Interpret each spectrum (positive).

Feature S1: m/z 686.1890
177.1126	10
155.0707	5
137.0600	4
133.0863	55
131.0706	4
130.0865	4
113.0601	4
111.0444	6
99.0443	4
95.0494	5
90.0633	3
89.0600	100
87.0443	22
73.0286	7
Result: Fragments with one fitting formula: 89.0600 C4H9O2+, 87.0443 C4H7O2+, 73.0286 C3H5O2+. Often a marker: 89.0600 (polyethylene glycol unit); isomers are possible. Formula: undetermined. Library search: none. Eluted at 71 s. Collision energy 27.5.

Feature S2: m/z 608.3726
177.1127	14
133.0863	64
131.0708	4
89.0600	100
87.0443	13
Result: Fragments with one fitting formula: 89.0600 C4H9O2+, 87.0443 C4H7O2+. Often a marker: 89.0600 (polyethylene glycol unit); isomers are possible. Formula: undetermined. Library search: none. Eluted at 71 s. Collision energy 27.5.

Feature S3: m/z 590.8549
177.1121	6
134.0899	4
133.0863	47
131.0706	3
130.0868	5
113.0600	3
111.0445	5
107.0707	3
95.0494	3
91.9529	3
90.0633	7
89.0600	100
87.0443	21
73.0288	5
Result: Fragments with one fitting formula: 89.0600 C4H9O2+, 87.0443 C4H7O2+, 73.0288 C3H5O2+. Often a marker: 89.0600 (polyethylene glycol unit); isomers are possible. Formula: undetermined. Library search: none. The spectrum may be mixed. Eluted at 72 s. Collision energy 27.5.

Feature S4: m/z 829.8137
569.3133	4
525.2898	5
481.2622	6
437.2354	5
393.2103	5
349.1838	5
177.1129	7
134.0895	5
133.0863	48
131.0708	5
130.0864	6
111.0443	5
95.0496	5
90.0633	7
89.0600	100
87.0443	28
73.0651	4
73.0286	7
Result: Fragments with one fitting formula: 89.0600 C4H9O2+, 87.0443 C4H7O2+, 73.0286 C3H5O2+. Often a marker: 89.0600 (polyethylene glycol unit); isomers are possible. Formula: undetermined. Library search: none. The spectrum may be mixed. Eluted at 72 s. Collision energy 27.5.

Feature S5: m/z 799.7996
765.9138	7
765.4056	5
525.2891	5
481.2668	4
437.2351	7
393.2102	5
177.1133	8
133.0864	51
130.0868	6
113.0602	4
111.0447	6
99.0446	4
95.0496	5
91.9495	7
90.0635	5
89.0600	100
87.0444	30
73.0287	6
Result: Fragments with one fitting formula: 89.0600 C4H9O2+, 87.0444 C4H7O2+, 73.0287 C3H5O2+. Often a marker: 89.0600 (polyethylene glycol unit); isomers are possible. Formula: undetermined. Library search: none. Eluted at 73 s. Collision energy 27.5.

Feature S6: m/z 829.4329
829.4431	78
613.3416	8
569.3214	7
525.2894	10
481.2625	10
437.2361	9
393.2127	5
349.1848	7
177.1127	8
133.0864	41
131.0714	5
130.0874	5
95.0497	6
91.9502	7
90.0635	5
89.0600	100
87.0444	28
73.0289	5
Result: Fragments with one fitting formula: 89.0600 C4H9O2+, 87.0444 C4H7O2+. Often a marker: 89.0600 (polyethylene glycol unit); isomers are possible. Formula: undetermined. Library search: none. The spectrum may be mixed. Eluted at 81 s. Collision energy 27.5.

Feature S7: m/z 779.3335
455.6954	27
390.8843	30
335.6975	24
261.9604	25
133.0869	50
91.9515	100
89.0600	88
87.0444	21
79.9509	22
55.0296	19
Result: Fragments with one fitting formula: 133.0869 C6H13O3+, 89.0600 C4H9O2+, 87.0444 C4H7O2+, 55.0296 C2H3N2+. Often a marker: 133.0869 (polyethylene glycol unit), 89.0600 (polyethylene glycol unit); isomers are possible. Formula: undetermined. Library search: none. Eluted at 99 s. Collision energy 27.5.

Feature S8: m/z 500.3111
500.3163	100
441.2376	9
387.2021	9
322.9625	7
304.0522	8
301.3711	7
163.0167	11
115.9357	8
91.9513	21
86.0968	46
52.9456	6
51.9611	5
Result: Mass differences fit C3H9N to 441.2376. Fragments with one fitting formula: 86.0968 C5H12N+. Often a marker: 86.0968 (leucine or isoleucine immonium); isomers are possible. Formula: undetermined. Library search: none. Eluted at 133 s. Collision energy 27.5.

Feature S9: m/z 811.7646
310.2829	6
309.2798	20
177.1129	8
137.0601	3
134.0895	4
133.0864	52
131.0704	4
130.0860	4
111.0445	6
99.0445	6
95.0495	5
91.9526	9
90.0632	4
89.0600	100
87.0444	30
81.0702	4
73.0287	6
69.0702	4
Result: Fragments with one fitting formula: 89.0600 C4H9O2+, 87.0444 C4H7O2+, 73.0287 C3H5O2+. Often a marker: 89.0600 (polyethylene glycol unit); isomers are possible. Formula: undetermined. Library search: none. The spectrum may be mixed. Eluted at 146 s. Collision energy 27.5.

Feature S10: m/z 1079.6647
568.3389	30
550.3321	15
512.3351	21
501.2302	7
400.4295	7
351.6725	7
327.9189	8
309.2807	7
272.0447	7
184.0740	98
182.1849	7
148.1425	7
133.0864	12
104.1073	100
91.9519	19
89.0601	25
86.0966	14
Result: Fragments with one fitting formula: 104.1073 C5H14NO+, 89.0601 C4H9O2+, 86.0966 C5H12N+. Often a marker: 104.1073 (choline), 89.0601 (polyethylene glycol unit); isomers are possible. Formula: undetermined. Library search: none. Eluted at 149 s. Collision energy 27.5.

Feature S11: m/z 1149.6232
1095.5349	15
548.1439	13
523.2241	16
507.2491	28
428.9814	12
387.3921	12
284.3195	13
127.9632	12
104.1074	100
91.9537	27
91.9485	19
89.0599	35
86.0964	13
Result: Fragments with one fitting formula: 104.1074 C5H14NO+, 89.0599 C4H9O2+, 86.0964 C5H12N+. Often a marker: 104.1074 (choline), 89.0599 (polyethylene glycol unit); isomers are possible. Formula: undetermined. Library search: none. Eluted at 153 s. Collision energy 27.5.

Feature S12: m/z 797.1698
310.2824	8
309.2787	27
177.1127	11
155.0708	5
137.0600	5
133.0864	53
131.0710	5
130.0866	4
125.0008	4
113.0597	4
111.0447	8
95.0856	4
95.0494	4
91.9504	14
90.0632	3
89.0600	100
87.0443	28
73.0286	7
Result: Fragments with one fitting formula: 89.0600 C4H9O2+, 87.0443 C4H7O2+, 73.0286 C3H5O2+. Often a marker: 89.0600 (polyethylene glycol unit); isomers are possible. Formula: undetermined. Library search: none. The spectrum may be mixed. Eluted at 155 s. Collision energy 27.5.

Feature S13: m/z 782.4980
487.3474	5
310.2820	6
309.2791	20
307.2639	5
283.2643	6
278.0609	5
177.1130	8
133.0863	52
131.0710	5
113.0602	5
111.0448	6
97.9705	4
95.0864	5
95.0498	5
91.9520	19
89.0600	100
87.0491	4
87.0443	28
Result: Fragments with one fitting formula: 95.0864 C7H11+, 89.0600 C4H9O2+, 87.0443 C4H7O2+. Often a marker: 89.0600 (polyethylene glycol unit); isomers are possible. Formula: undetermined. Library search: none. Eluted at 157 s. Collision energy 27.5.

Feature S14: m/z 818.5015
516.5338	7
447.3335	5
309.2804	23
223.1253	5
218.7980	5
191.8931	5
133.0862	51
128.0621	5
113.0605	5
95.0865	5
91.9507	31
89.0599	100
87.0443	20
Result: Fragments with one fitting formula: 89.0599 C4H9O2+, 87.0443 C4H7O2+. Often a marker: 89.0599 (polyethylene glycol unit); isomers are possible. Formula: undetermined. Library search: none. Eluted at 157 s. Collision energy 27.5.

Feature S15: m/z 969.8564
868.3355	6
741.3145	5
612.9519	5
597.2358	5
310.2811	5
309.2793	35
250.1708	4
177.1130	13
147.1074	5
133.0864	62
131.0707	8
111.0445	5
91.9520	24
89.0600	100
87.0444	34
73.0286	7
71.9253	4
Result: Fragments with one fitting formula: 89.0600 C4H9O2+, 87.0444 C4H7O2+, 73.0286 C3H5O2+. Often a marker: 89.0600 (polyethylene glycol unit); isomers are possible. Formula: undetermined. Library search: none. Eluted at 160 s. Collision energy 27.5.

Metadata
Organism or sample type: Mus musculus
Acquired on: Thermo Q Exactive Orbitrap
This injection: material: blood plasma; medium: control diet; treatment: dimethyl fumarate; sample source: Plasma; diet: ctrl; chromatography: Reversed phase; Thermo Acclaim C30 (150 x 2.1mm,3um)
Study: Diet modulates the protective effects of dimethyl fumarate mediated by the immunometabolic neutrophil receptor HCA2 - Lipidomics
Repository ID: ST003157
